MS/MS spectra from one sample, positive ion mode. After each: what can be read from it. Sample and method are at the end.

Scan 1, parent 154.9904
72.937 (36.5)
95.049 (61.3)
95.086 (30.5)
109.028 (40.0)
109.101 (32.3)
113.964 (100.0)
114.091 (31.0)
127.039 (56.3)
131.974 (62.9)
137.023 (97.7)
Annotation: Reads as iron adduct ion (FeC4H7N2O+). (p = 0.93). tR 4.0 min.

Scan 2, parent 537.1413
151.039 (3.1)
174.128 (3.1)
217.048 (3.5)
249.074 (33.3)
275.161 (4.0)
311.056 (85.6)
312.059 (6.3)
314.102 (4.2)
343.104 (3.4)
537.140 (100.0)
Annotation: Formula candidates: C24H26N4NaO7S+ (97% of fragment height). tR 4.0 min.

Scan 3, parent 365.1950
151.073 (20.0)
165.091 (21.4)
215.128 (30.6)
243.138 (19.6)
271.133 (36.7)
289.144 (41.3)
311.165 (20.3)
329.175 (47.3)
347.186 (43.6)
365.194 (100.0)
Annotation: Tentative composition C20H29O6+. (p = 0.81). tR 4.0 min.
Peak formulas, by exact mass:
365.194: C20H29O6+ precursor
347.186: C20H27O5+ (H2O lost)
329.175: C20H25O4+ (2 H2O lost)
311.165: C20H23O3+ (3 H2O lost)
289.144: C17H21O4+ (C3H8O2 lost)
271.133: C17H19O3+ (C3H10O3 lost)
243.138: C16H19O2+
215.128: C11H19O4+
165.091: C10H13O2+

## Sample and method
Sample origin: Alternaria
Mass spectrometer: Q Exactive
Extract: ethyl acetate
Method: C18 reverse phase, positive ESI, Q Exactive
Material: fungal culture extract
Time: 3 weeks
Project: Chemical and Genetic Fungal Diversity
